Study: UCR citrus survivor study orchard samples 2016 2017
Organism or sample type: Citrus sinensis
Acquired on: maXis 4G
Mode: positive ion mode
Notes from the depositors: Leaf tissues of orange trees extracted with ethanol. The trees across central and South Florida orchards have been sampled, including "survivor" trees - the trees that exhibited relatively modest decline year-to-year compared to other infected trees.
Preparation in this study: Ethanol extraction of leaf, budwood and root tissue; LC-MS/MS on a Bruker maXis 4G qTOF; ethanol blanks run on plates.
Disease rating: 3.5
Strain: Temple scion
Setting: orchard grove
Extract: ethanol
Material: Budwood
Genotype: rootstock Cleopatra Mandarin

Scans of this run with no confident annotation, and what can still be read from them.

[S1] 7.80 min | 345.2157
81.0297(8.1) "C3H6NaO+"
93.0344(3.9)
120.9646(32.1)
123.0415(5.0)
138.9751(4.8)
168.0440(3.6)
170.0622(3.5)
233.0899(40.1) "C8H19NaO4P+"
243.1718(8.2)
251.1014(6.0)
256.8653(3.7)
322.0755(3.5)
343.2198(4.2)
345.2166(100.0) "C16H35NaO4P+ precursor"
Interpretation: Tentatively Bis(2-ethylhexyl) phosphate, CCCCC(CC)COP(=O)(O)OCC(CC)CCCC (C16H35O4P, [M+Na]+).
Structure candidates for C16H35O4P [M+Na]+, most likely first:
Bis(2-ethylhexyl) phosphate, CCCCC(CC)COP(=O)(O)OCC(CC)CCCC, p=0.58
other, p=0.42

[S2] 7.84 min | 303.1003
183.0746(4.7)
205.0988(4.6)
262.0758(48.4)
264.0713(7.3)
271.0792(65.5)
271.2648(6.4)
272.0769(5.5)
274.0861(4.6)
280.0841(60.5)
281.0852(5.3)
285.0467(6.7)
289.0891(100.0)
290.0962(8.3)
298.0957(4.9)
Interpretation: Reads as metal adduct ion.

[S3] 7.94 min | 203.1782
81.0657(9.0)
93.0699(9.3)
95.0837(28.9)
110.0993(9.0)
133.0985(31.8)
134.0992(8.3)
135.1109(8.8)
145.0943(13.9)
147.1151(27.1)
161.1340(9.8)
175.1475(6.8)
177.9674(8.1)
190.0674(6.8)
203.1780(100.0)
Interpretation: The ion is C15H23+.

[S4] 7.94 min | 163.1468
81.0679(24.0) "C6H9+"
107.0833(34.8) "C8H11+"
108.0847(4.8)
117.9780(3.6)
123.0214(4.9)
134.1101(4.4)
136.1193(4.6)
151.0196(4.9)
156.0892(3.4)
163.1460(100.0) "C12H19+ precursor"
Interpretation: The ion is C12H19+. This scan alone may not settle the call.

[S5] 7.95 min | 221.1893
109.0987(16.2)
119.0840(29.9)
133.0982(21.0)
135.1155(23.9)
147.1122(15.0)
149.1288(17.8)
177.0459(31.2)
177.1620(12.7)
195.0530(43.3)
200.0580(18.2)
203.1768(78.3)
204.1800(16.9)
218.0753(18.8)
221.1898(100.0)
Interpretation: The ion is C15H25O+. Some main peaks are unassigned, so the spectrum may be mixed.

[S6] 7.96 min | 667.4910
81.0292(6.0) "C3H6NaO+"
125.0560(13.1) "C5H10NaO2+"
243.1714(22.3)
345.2386(100.0)
346.2423(20.6)
Interpretation: Tentative composition C40H68NaO6+.

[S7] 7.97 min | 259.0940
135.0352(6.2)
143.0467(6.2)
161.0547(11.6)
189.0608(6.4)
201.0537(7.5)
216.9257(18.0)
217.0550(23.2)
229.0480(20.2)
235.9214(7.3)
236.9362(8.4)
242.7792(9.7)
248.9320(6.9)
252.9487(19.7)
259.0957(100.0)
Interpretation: The ion is C15H15O4+. This scan alone may not settle the call.

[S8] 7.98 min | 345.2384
81.0284(50.0)
81.0674(5.8)
125.0556(63.1) "C5H10NaO2+"
135.1120(5.9)
143.0650(9.5)
147.1146(6.6) "C11H15+"
163.1455(6.0)
183.0974(18.9) "C8H16NaO3+"
203.1786(16.4) "C15H23+"
243.1253(6.6)
243.1703(90.4)
244.1769(11.0)
261.1801(11.2)
345.2375(100.0) "C20H34NaO3+ precursor"
Interpretation: C20H34NaO3+; most likely C20H34O3 as [M+Na]+. No structure assigned.
Structure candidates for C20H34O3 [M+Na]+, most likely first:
CC(C)CC(=O)OC1CC2(C)OC(C)(C)C1CC1C(C)CCC12, p=0.11
CC1=CCC2(C)CCC(O)(C(C)C)C2C(OC(=O)CC(C)C)C1, p=0.05
CCC(C)C(=O)OC(C)(C)C12CC3CC(C1)C(C(C)(C)O)(C3)C2, p=0.04
other, p=0.80

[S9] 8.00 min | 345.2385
81.0299(57.4) "C3H6NaO+"
95.0860(4.4) "C7H11+"
119.0827(9.8)
125.0563(47.7) "C5H10NaO2+"
143.0659(9.2) "C5H12NaO3+"
147.1154(7.3) "C11H15+"
161.1275(5.2)
163.1490(10.5)
183.0952(7.3)
203.1840(5.8)
243.1707(100.0)
244.1728(9.2)
261.1790(8.9) "C15H26NaO2+"
345.2391(93.7) "C20H34NaO3+ precursor"
Interpretation: C20H34NaO3+; most likely C20H34O3 as [M+Na]+. No structure assigned.
Structure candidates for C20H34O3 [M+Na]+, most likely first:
CC(C)CC(=O)OC1CC2(C)OC(C)(C)C1CC1C(C)CCC12, p=0.11
CC1=CCC2(C)CCC(O)(C(C)C)C2C(OC(=O)CC(C)C)C1, p=0.05
CCC(C)C(=O)OC(C)(C)C12CC3CC(C1)C(C(C)(C)O)(C3)C2, p=0.04
other, p=0.80

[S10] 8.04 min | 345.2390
81.0301(49.4) "C3H6NaO+"
81.0690(5.0) "C6H9+"
95.0849(3.6) "C7H11+"
119.0829(3.8)
125.0558(49.5) "C5H10NaO2+"
143.0659(5.9) "C5H12NaO3+"
147.1164(5.4) "C11H15+"
163.1453(3.9)
183.0984(5.8)
203.1780(4.6) "C15H23+"
243.1711(80.7)
244.1733(13.3)
261.1846(6.9) "C17H25O2+"
345.2383(100.0) "C20H34NaO3+ precursor"
Interpretation: C20H34NaO3+; most likely C20H34O3 as [M+Na]+. No structure assigned.
Structure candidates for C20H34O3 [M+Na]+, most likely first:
CC(C)CC(=O)OC1CC2(C)OC(C)(C)C1CC1C(C)CCC12, p=0.11
CC1=CCC2(C)CCC(O)(C(C)C)C2C(OC(=O)CC(C)C)C1, p=0.05
CCC(C)C(=O)OC(C)(C)C12CC3CC(C1)C(C(C)(C)O)(C3)C2, p=0.04
other, p=0.80

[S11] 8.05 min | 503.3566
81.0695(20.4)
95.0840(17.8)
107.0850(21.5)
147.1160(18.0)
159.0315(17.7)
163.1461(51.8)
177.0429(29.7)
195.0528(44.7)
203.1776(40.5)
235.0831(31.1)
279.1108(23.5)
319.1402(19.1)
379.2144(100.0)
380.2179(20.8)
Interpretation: Low-mass fragments fit 147.1160 C11H15+, 107.0850 C8H11+, 81.0695 C6H9+.

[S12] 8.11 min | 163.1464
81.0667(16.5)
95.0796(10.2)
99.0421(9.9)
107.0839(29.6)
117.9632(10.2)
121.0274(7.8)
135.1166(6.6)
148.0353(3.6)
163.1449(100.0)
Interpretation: Precursor loses C4H8 to 107.0839. Low-mass fragments fit 135.1166 C10H15+.

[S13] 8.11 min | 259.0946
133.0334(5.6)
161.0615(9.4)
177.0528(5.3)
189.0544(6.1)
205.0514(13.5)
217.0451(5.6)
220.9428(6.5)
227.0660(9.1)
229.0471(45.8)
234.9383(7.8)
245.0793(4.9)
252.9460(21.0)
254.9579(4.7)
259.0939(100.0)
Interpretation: The ion is C15H15O4+. This scan alone may not settle the call.

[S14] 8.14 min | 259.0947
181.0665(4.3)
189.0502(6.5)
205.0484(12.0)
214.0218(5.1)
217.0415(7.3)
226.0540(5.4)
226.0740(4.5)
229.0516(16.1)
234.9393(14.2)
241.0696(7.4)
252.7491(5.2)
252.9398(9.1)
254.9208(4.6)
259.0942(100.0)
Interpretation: The ion is C15H15O4+. This scan alone may not settle the call.

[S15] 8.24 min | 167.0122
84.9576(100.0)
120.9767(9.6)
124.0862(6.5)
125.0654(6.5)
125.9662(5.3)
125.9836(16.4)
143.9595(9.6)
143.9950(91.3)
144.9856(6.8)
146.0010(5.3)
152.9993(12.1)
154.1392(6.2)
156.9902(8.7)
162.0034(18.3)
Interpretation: Likely calcium adduct ion: CaC5H7N2O2+.

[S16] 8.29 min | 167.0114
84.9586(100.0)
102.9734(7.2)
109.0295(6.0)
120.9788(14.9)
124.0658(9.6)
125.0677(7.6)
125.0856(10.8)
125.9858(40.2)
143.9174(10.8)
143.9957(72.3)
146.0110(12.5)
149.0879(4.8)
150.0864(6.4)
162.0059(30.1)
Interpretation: Reads as inorganic or metal-containing ion.

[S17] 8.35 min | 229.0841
117.9946(2.0)
147.0427(3.0) "C9H7O2+"
155.0835(2.7) "C12H11+"
159.0446(9.3)
165.0679(1.9) "C13H9+"
175.0385(15.9) "C10H7O3+"
187.0405(3.2)
187.0778(3.9)
191.9364(2.8)
201.0562(2.5)
201.0928(3.4)
213.0510(2.3) "C13H9O3+"
214.0603(3.6)
229.0841(100.0) "C14H13O3+ precursor"
Interpretation: C14H13O3+; most likely C14H12O3 as [M+H]+. No structure assigned. This scan alone may not settle the call.
Structure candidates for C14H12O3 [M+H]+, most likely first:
Seselin, CC1(C)C=Cc2c(ccc3ccc(=O)oc23)O1, p=0.17
Xanthyletin, CC1(C)C=Cc2cc3ccc(=O)oc3cc2O1, p=0.10
other, p=0.73

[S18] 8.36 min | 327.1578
121.1013(4.7) "C9H13+"
201.0526(8.7) "C12H9O3+"
213.0898(6.4) "C14H13O2+"
226.0615(5.5)
228.0139(4.7)
228.0748(7.0)
241.0466(11.8) "C14H9O4+"
245.9168(6.0)
255.0688(8.8)
265.0911(5.2)
271.0952(90.6) "C16H15O4+"
272.0980(19.3)
312.9077(4.8)
327.1569(100.0) "C20H23O4+ precursor"
Interpretation: C20H23O4+; most likely C20H22O4 as [M+H]+. No structure assigned.

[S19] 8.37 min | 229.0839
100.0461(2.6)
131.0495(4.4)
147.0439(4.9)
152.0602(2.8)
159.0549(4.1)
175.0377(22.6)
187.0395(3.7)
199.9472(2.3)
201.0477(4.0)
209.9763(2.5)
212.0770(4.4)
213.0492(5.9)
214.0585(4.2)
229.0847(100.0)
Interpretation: The ion is C14H13O3+. This scan alone may not settle the call.

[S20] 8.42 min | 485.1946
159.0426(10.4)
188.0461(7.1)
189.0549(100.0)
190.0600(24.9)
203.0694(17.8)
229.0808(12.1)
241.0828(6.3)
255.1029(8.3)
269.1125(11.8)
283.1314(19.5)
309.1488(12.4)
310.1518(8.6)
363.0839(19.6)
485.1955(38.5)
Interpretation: C30H29O6+; most likely C30H28O6 as [M+H]+. No structure assigned.

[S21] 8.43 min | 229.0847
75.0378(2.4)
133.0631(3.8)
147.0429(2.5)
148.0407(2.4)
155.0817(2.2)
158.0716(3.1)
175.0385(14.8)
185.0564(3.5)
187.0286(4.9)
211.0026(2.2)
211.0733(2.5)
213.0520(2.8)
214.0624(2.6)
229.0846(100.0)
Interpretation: Tentative composition C14H13O3+.

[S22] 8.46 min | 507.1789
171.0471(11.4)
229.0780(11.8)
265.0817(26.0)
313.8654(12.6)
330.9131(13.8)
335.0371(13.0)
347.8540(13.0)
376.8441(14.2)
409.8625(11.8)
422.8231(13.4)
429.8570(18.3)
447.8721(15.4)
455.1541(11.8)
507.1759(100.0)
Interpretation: Tentative composition C30H28NaO6+. This scan alone may not settle the call. Some main peaks are unassigned, so the spectrum may be mixed.

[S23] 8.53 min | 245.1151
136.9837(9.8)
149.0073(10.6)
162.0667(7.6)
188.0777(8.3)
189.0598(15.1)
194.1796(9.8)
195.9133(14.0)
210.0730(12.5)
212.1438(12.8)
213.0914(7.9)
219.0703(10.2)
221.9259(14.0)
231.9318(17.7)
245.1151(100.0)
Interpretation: The ion is C15H17O3+. This scan alone may not settle the call.

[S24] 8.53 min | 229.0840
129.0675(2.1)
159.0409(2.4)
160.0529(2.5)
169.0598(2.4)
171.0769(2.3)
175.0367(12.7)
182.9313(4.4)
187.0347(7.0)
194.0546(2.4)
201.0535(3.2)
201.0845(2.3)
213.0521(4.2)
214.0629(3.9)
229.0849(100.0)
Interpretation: The ion is C14H13O3+. This scan alone may not settle the call.

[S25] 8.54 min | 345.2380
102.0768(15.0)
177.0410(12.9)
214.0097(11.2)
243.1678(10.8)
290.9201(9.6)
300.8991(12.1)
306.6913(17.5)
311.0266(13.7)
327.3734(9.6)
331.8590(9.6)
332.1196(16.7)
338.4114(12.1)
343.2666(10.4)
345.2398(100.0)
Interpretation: Tentative composition C20H34NaO3+. This scan alone may not settle the call.

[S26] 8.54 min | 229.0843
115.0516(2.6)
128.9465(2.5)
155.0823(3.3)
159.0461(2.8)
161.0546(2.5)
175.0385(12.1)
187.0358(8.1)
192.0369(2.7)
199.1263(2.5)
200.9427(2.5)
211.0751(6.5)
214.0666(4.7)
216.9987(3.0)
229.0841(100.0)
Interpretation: Tentative composition C14H13O3+.

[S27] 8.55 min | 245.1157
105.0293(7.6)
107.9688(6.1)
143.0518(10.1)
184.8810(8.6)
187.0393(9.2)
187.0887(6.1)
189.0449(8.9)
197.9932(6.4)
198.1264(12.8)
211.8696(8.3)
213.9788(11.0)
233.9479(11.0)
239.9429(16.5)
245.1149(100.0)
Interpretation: Tentative composition C15H17O3+. This scan alone may not settle the call.

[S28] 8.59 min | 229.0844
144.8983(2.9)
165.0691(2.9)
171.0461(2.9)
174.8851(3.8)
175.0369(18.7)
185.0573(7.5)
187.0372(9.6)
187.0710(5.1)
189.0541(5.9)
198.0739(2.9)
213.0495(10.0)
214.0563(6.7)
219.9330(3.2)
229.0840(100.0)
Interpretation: Tentative composition C14H13O3+.

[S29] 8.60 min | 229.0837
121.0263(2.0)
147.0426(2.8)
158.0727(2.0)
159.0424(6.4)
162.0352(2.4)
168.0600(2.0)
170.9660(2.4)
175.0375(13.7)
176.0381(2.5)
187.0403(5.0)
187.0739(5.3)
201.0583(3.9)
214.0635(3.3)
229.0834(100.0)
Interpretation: The ion is C14H13O3+. This scan alone may not settle the call.
